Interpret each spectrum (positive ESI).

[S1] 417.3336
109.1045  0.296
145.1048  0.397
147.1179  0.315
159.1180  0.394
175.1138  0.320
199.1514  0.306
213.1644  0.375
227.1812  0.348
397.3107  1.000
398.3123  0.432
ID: The ion is C27H45O3+. RT = 7.9 min

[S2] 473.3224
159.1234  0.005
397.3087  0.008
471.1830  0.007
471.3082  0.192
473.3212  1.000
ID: Ion formula probably C27H46NaO5+. RT = 6.4 min

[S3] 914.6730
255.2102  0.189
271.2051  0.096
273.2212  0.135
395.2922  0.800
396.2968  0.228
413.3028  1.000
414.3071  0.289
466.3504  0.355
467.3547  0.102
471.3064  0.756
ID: C54H92NO10+; most likely C27H44O5 as [2M+NH4]+. No structure assigned. Likely class: Steroids and steroid derivatives. This ion alone may not settle the call. RT = 5.6 min.
Peak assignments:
471.3064 = C36H39+
413.3028 = C27H41O3+
395.2922 = C27H39O2+
273.2212 = C19H29O+
271.2051 = C19H27O+
255.2102 = C19H27+

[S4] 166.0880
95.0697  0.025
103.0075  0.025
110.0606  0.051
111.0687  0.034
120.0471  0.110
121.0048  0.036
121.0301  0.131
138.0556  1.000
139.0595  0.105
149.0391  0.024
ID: Mass differences fit C2H7N to 121.0301, C2H6O to 120.0471. No confident formula. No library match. RT = 6.7 min

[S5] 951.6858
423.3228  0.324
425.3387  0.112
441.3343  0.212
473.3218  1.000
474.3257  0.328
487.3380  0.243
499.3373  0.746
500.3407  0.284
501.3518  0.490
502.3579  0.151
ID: Ion formula probably C56H96NaO10+. This ion alone may not settle the call. RT = 6.0 min.
Peak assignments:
423.3228 = C27H44NaO2+

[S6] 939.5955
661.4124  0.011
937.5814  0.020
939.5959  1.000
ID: Ion formula probably C51H88O13P+. This scan alone may not settle the call. RT = 8.6 min

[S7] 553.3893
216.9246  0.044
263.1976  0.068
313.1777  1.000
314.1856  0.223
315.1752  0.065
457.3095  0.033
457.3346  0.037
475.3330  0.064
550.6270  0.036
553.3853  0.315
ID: Ion formula probably C30H58NaO5S+. RT = 8.8 min

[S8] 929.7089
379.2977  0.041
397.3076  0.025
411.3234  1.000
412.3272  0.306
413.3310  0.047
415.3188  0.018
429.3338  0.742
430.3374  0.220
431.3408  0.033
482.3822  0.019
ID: Ion formula probably C56H97O10+. Likely class: Steroids and steroid derivatives. RT = 6.5 min.
Peak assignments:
429.3338 = C28H45O3+
411.3234 = C28H43O2+
379.2977 = C27H39O+
Structure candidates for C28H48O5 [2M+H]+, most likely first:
COC(=O)C(C)CCCC(C)C1CCC2C3C(O)CC4CC(O)CCC4(C)C3CC(O)C12C 14%
not listed 86%

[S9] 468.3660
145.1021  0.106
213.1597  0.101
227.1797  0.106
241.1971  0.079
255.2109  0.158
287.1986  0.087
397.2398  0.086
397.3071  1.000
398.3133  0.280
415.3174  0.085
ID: The ion is C27H50NO5+. RT = 6.6 min

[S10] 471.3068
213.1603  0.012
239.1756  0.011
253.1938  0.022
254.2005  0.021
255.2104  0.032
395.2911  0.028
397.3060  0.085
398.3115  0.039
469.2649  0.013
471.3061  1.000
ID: Ion formula probably C27H44NaO5+. This scan alone may not settle the call. RT = 5.7 min.
Peak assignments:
471.3061 = precursor
397.3060 = C25H42NaO2+ loss of C2H2O3
395.2911 = C25H40NaO2+ loss of C2H4O3

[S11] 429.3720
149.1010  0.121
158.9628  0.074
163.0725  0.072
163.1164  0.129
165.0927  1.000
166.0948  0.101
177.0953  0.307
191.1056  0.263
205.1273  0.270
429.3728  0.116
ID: The ion is C29H49O2+. This scan alone may not settle the call. RT = 8.8 min.
Peak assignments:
429.3728 = precursor
191.1056 = C12H15O2+
165.0927 = C10H13O2+

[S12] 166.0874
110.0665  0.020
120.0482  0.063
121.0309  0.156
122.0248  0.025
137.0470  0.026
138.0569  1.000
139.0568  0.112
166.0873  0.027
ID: Mass differences fit C2H4 to 138.0569, C2H7N to 121.0309. Formula candidates: C9H12NO2+, score 0.25. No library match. RT = 5.6 min

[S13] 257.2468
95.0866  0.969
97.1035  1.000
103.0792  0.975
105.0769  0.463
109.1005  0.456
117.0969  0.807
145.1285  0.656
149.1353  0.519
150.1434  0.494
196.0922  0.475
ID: C16H33O2+; most likely C16H32O2 as [M+H]+. No structure assigned. RT = 7.5 min

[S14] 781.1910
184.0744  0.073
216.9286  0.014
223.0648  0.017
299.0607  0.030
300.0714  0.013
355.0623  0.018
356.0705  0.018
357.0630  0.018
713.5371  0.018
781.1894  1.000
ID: Reads as siloxane background ion. This scan alone may not settle the call. RT = 8.9 min

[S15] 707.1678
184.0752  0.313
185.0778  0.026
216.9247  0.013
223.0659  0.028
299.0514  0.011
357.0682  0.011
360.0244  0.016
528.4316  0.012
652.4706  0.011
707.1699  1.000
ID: Reads as siloxane background ion. This scan alone may not settle the call. RT = 8.5 min

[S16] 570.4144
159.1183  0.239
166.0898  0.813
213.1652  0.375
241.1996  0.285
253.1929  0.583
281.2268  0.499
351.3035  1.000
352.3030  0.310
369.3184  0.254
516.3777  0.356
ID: Fragments with one fitting formula: 159.1183 C12H15+. No confident formula. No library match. RT = 7.1 min

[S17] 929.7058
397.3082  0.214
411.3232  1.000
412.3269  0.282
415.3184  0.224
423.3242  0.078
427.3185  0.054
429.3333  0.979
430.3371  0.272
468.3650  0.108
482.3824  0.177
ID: Ion formula probably C56H97O10+. RT = 6.0 min

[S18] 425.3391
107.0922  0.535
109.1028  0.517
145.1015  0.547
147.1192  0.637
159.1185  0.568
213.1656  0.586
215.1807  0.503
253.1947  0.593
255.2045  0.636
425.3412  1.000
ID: Ion formula probably C29H45O2+. This scan alone may not settle the call. RT = 6.2 min

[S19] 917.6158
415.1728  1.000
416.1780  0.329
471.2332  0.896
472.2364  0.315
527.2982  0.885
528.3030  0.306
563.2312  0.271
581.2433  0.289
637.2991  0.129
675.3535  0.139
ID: Tentatively CC(C)(C)c1cc(CCC(=O)OCC(CO)(COC(=O)CCc2cc(C(C)(C)C)c(O)c(C(C)(C)C)c2)COC(=O)CCc2cc(C(C)(C)C)c(O)c(C(C)(C)C)c2)cc(C(C)(C)C)c1O (C56H84O10, [M+H]+). This scan alone may not settle the call. RT = 8.6 min.
Peak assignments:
675.3535 = C40H51O9+
637.2991 = C36H45O10+
581.2433 = C32H37O10+
563.2312 = C32H35O9+
527.2982 = C31H43O7+
471.2332 = C34H31O2+
Structure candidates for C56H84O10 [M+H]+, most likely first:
CC(C)(C)c1cc(CCC(=O)OCC(CO)(COC(=O)CCc2cc(C(C)(C)C)c(O)c(C(C)(C)C)c2)COC(=O)CCc2cc(C(C)(C)C)c(O)c(C(C)(C)C)c2)cc(C(C)(C)C)c1O 67%
not listed 33%

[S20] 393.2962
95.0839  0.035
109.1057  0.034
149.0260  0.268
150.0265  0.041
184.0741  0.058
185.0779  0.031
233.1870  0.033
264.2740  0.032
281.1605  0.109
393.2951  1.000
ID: Ion formula probably C22H42NaO4+. This scan alone may not settle the call. RT = 8.1 min

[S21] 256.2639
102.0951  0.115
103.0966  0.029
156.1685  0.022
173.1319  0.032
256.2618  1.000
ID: The ion is C16H34NO+. This scan alone may not settle the call. RT = 7.0 min

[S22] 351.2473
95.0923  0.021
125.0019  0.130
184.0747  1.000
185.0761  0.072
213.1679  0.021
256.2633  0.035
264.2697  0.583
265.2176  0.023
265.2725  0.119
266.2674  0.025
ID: Formula candidates: C20H35N2OS+, score 0.17. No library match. RT = 7.3 min

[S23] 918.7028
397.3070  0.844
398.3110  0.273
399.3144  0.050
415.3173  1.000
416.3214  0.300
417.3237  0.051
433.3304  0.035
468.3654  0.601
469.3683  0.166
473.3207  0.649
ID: Ion formula probably C54H96NO10+. This ion alone may not settle the call. RT = 5.8 min

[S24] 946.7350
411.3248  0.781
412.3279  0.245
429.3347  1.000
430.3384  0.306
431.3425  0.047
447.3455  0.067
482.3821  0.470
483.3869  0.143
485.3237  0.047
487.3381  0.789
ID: Ion formula probably C56H100NO10+. This ion alone may not settle the call. RT = 6.5 min.
Peak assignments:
487.3381 = C37H43+
447.3455 = C28H47O4+
429.3347 = C28H45O3+
411.3248 = C28H43O2+

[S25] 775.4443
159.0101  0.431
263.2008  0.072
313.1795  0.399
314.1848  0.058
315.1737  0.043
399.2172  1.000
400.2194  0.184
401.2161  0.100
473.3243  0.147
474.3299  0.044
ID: Ion formula probably C38H72NaO10S2+. This ion alone may not settle the call. RT = 6.6 min

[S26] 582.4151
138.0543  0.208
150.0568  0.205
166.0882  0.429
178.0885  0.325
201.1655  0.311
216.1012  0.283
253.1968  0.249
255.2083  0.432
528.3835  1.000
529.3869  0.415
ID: Mass differences fit 3 H2O to 528.3835. No confident formula. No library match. RT = 6.9 min

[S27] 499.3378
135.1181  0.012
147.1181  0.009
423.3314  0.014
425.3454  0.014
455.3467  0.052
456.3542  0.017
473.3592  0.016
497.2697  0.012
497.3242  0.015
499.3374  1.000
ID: Ion formula probably C29H48NaO5+. This scan alone may not settle the call. RT = 6.1 min.
Peak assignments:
499.3374 = precursor
455.3467 = C28H48NaO3+ loss of CO2
425.3454 = C29H45O2+ loss of H3NaO3
423.3314 = C29H43O2+ loss of H5NaO3
147.1181 = C11H15+
135.1181 = C10H15+

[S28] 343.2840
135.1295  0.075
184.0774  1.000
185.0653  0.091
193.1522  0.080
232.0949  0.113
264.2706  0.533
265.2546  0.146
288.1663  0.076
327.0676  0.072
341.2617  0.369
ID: Ion formula probably C20H39O4+. This scan alone may not settle the call. Much of the strong signal is not assigned to this ion. RT = 6.7 min

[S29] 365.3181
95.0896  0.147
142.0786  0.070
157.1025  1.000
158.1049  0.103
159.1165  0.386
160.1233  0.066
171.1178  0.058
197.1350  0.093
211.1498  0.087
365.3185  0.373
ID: Ion formula probably C27H41+. RT = 7.9 min.
Peak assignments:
365.3185 = precursor
211.1498 = C16H19+
197.1350 = C15H17+
171.1178 = C13H15+
159.1165 = C12H15+
157.1025 = C12H13+

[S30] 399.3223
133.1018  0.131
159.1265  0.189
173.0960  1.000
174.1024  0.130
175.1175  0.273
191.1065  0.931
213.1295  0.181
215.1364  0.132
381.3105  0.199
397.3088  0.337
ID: Ion formula probably C27H43O2+. RT = 7.6 min.
Peak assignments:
213.1295 = C15H17O+
191.1065 = C12H15O2+
173.0960 = C12H13O+
133.1018 = C10H13+
Structure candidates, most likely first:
5alpha,8alpha-epidioxycholest-6-en-3beta-ol, CC(C)CCCC(C)C1CCC2C1(C)CCC1C23C=CC2(CC(O)CCC12C)OO3 as [M+H-H2O]+ 15%
CC1=C(C=CC2=CCCC3(C)C2CCC3C(C)CCCC(C)C)CC(O)CC1=O as [M+H]+ 4%
not listed 81%

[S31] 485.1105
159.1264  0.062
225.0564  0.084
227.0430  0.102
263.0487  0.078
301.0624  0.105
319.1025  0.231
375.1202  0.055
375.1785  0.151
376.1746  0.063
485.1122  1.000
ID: Ion formula probably C23H21F3N2NaO3S+. This ion alone may not settle the call. RT = 7.1 min

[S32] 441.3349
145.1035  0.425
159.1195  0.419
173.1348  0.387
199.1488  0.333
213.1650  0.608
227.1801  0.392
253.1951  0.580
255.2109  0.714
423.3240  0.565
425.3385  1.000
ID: Ion formula probably C29H45O3+. RT = 6.0 min.
Peak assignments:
423.3240 = C29H43O2+ loss of H2O
255.2109 = C19H27+
253.1951 = C19H25+
227.1801 = C17H23+
213.1650 = C16H21+
199.1488 = C15H19+
173.1348 = C13H17+

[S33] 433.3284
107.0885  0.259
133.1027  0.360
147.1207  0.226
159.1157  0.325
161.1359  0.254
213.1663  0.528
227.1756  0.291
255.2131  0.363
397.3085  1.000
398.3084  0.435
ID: The ion is C27H45O4+. This scan alone may not settle the call. RT = 7.2 min

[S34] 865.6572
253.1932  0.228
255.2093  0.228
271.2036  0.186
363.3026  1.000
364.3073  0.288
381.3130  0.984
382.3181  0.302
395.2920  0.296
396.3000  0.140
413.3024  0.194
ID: Ion formula probably C54H89O8+. This ion alone may not settle the call. RT = 8.6 min.
Peak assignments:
413.3024 = C27H41O3+
395.2920 = C27H39O2+
381.3130 = C27H41O+
363.3026 = C27H39+
255.2093 = C19H27+

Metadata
Source given for the study: animalia
Instrument: maXis
Preparation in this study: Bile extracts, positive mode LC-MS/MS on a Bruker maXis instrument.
Method: positive mode LC-MS/MS, maXis
Material: bile
Study: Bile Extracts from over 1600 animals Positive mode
Keywords: Bile Acids, Animals, Bile Salts
